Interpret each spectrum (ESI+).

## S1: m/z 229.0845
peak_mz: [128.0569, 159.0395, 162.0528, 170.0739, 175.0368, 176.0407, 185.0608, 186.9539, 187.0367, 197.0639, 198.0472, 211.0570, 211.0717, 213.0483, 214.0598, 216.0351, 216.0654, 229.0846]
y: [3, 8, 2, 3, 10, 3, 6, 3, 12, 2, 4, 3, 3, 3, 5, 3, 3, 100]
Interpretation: The ion is C14H13O3+. RT 0.7 min.

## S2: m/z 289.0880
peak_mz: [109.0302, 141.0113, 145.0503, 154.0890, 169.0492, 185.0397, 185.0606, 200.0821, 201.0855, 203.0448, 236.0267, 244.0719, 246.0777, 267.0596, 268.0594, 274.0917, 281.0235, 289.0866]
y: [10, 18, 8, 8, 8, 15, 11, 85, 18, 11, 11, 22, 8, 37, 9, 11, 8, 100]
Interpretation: The ion is C10H18NaO8+. This scan alone may not settle the call. Some main peaks are unassigned, so the spectrum may be mixed. RT 0.7 min.

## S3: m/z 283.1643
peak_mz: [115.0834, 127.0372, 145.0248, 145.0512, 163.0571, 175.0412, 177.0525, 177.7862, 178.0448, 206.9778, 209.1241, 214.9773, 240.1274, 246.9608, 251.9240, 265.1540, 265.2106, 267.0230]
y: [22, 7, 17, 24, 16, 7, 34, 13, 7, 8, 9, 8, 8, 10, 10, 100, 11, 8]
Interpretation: Ion formula probably C14H23N2O4+. This scan alone may not settle the call. RT 0.7 min.

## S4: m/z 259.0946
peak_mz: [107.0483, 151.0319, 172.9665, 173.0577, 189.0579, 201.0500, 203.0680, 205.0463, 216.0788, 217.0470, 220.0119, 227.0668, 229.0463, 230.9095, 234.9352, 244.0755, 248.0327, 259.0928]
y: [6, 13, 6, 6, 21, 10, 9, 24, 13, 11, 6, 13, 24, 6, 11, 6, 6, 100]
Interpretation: Losses from the precursor: C3H6 to 217.0470. Low-mass fragments fit 107.0483 C7H7O+. RT 0.7 min.

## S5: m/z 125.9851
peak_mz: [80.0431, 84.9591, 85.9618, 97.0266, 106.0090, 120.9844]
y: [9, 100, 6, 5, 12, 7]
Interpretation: Probably not a sample metabolite as such: calcium adduct ion, CaC3H4NO2+. This scan alone may not settle the call. RT 0.7 min.

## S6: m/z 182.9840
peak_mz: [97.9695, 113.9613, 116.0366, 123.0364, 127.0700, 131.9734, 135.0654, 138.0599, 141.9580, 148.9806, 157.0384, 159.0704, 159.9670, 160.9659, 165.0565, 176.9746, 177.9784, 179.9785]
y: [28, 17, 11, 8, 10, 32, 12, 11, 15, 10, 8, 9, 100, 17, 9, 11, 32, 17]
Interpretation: Reads as inorganic or metal-containing ion. RT 0.7 min.

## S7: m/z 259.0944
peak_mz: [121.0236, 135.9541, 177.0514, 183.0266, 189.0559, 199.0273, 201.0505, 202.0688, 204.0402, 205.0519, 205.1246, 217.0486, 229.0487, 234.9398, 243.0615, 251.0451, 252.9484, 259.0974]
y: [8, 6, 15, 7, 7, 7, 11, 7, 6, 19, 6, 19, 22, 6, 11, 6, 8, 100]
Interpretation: Losses from the precursor: C3H6 to 217.0486. RT 0.7 min.

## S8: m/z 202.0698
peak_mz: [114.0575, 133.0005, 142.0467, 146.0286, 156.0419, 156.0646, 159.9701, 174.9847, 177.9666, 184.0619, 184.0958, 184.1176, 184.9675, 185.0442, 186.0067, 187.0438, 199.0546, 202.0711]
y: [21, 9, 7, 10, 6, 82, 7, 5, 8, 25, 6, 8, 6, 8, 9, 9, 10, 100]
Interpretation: Losses from the precursor: CH2O2 to 156.0646. Low-mass fragments fit 156.0646 C7H10NO3+. Candidate ion formulas, none certain: C8H12NO5+ 0.40. RT 0.7 min.

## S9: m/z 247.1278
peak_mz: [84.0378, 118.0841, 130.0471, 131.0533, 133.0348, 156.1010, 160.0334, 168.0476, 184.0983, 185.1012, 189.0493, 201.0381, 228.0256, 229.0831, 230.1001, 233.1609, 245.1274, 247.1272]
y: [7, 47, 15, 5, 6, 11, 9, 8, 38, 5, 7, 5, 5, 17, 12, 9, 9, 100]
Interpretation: Ion formula probably C10H19N2O5+. RT 0.7 min.

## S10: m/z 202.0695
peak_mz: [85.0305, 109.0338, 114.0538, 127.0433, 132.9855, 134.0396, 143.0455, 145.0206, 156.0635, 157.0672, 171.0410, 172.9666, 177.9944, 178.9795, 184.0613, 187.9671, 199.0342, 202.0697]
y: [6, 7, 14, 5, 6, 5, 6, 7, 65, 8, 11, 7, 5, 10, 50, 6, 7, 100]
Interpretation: The ion is C8H12NO5+. RT 0.8 min.

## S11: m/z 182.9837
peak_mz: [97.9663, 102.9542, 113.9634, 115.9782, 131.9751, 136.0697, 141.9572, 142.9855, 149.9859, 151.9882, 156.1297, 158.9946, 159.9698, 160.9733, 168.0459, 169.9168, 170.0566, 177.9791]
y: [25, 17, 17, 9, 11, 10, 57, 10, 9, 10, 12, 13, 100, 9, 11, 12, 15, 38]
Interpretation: Reads as inorganic or metal-containing ion. RT 0.8 min.

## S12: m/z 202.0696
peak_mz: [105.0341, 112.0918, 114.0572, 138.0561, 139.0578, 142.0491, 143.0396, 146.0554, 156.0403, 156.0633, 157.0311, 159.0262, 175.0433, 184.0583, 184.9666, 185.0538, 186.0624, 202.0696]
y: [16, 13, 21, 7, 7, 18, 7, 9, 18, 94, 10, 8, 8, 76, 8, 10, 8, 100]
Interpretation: The ion is C8H12NO5+. RT 0.8 min.

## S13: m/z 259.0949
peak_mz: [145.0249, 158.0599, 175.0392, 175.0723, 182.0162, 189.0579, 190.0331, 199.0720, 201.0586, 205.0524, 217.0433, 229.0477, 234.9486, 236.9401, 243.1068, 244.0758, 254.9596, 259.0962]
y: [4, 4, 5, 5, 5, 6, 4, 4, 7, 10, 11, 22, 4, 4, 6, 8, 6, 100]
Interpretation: The ion is C15H15O4+. RT 0.8 min.

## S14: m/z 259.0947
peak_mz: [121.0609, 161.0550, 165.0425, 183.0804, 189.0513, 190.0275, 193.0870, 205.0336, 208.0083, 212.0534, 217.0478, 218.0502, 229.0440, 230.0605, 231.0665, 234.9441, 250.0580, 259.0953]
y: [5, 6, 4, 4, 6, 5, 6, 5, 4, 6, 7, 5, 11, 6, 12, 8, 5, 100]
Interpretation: Ion formula probably C15H15O4+. RT 0.8 min.

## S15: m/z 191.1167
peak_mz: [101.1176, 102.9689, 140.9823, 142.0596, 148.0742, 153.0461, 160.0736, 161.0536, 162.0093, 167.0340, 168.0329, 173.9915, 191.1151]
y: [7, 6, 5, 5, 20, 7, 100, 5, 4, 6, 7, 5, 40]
ion: [null, null, null, null, "C9H10NO+ loss of C2H5N", null, "C10H10NO+ loss of CH5N", null, null, null, null, null, "C11H15N2O+ precursor"]
Interpretation: Likely formula C11H14N2O ([M+H]+, ion C11H15N2O+). This scan alone may not settle the call. RT 0.8 min.
Structure candidates for C11H14N2O [M+H]+, most likely first: N-Methylserotonin, CNCCc1c[nH]c2ccc(O)cc12: 0.22; Norpsilocin, CNCCc1c[nH]c2cccc(O)c12: 0.06; alline, CN1CCC2(O)c3ccccc3NC12: 0.04; something else: 0.68

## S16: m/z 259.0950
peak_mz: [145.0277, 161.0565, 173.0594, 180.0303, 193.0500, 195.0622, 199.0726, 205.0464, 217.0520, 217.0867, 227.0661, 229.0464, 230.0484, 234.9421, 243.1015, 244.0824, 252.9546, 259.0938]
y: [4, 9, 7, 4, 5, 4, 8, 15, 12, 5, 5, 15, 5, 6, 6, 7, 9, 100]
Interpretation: Ion formula probably C15H15O4+. RT 0.9 min.

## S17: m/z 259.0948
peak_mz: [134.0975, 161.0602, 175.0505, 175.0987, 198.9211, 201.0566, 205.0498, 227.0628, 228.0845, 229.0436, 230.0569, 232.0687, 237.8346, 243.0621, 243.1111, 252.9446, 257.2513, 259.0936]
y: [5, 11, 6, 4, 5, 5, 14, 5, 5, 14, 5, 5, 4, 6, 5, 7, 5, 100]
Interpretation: Ion formula probably C15H15O4+. RT 0.9 min.

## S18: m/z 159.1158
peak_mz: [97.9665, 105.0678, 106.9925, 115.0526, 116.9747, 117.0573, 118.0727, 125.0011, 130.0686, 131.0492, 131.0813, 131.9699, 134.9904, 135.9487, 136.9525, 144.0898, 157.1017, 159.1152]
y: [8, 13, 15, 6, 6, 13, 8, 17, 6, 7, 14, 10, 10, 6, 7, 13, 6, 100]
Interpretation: Ion formula probably C12H15+. This scan alone may not settle the call. RT 0.9 min.

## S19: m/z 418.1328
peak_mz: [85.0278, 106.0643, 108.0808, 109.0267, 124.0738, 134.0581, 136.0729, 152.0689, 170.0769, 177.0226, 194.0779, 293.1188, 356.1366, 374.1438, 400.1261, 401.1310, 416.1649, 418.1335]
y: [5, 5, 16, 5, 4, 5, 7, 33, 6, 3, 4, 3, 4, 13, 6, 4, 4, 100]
ion: ["C4H5O2+", "C7H8N+", "C7H10N+", "C6H5O2+", null, "C8H8NO+", null, "C8H10NO2+", null, null, null, null, null, null, null, null, null, "C17H24NO11+ precursor"]
Interpretation: [M+H]+ of C17H23NO11; a weak lead is Cc1ncc(COC2OC(COC(=O)CC(=O)O)C(O)C(O)C2O)c(CO)c1O or something close to it. This scan alone may not settle the call. RT 0.9 min.
Structure candidates for C17H23NO11 [M+H]+, most likely first: Cc1ncc(COC2OC(COC(=O)CC(=O)O)C(O)C(O)C2O)c(CO)c1O: 0.66; something else: 0.34

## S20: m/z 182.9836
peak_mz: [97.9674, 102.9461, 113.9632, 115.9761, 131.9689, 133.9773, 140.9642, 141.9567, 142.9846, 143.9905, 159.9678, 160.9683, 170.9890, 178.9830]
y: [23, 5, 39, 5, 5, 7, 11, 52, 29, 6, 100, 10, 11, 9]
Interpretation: Reads as inorganic or metal-containing ion. RT 0.9 min.

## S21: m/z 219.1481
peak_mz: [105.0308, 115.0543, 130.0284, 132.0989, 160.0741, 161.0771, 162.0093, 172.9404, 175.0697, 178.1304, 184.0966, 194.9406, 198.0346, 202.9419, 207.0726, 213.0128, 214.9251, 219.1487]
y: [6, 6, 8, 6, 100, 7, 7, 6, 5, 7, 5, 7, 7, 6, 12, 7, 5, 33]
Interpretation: Losses from the precursor: C3H9N to 160.0741. Candidate ion formulas, none certain: C13H19N2O+ 0.09. RT 1.0 min.

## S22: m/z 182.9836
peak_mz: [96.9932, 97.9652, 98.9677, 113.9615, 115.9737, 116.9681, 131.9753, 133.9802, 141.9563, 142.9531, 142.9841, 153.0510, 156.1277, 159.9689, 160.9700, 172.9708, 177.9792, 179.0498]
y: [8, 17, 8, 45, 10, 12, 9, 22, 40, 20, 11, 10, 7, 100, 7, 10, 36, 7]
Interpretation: Reads as inorganic or metal-containing ion. RT 1.0 min.

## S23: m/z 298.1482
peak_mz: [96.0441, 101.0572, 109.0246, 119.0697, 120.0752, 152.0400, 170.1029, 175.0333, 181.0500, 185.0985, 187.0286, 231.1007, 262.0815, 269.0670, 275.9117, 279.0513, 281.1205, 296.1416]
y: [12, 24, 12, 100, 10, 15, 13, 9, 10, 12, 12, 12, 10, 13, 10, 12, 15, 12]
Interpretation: Losses from the precursor: NH3 to 281.1205. Low-mass fragments fit 119.0697 C5H11O3+, 96.0441 C5H6NO+. RT 1.0 min.

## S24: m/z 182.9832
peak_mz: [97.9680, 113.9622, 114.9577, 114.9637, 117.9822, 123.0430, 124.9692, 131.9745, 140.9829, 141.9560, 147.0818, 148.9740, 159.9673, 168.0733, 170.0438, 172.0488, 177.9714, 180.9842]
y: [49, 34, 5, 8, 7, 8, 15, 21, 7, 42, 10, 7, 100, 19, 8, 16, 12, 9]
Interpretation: Reads as inorganic or metal-containing ion. RT 1.0 min.

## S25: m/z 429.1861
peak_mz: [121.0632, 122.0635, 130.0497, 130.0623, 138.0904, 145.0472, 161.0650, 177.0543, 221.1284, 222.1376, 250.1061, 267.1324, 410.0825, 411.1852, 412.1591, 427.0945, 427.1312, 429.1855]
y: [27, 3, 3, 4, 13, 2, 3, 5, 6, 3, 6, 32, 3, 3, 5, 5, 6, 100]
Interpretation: Losses from the precursor: NH3 to 412.1591. Low-mass fragments fit 138.0904 C8H12NO+. RT 1.0 min.

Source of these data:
Organism: Citrus sinensis
MS platform: maXis 4G
Preparation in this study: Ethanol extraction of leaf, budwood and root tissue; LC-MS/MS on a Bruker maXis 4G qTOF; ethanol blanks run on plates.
Extract: ethanol
Strain: Temple scion
Material: Leaf
Setting: orchard grove
Disease rating: 3
Genotype: rootstock Cleopatra Mandarin
Data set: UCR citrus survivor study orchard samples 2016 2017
